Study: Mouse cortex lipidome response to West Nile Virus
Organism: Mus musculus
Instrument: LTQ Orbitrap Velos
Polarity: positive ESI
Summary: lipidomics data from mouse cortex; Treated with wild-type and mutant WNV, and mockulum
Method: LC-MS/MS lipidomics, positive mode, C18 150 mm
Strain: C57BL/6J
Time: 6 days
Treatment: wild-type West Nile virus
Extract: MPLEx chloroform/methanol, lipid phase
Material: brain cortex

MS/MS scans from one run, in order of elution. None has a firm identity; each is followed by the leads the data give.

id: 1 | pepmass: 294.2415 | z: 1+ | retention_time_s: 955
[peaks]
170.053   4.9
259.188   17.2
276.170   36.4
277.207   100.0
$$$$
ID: Ion formula probably C18H32NO2+. Some main peaks are unassigned, so the spectrum may be mixed.

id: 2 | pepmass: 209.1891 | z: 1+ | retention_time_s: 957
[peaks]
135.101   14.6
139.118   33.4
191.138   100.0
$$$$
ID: Composition C14H25O+; not identified further. A better scan would help confirm this. Some main peaks are unassigned, so the spectrum may be mixed.

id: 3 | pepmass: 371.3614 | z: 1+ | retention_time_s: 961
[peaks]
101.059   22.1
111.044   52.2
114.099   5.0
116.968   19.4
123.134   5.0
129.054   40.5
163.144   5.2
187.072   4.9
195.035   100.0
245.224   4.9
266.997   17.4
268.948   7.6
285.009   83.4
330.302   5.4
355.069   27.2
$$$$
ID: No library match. No formula scored well. Fragments with one fitting formula: 163.144 C7H19N2O2+, 129.054 C6H9O3+, 111.044 C6H7O2+, 101.059 C5H9O2+.
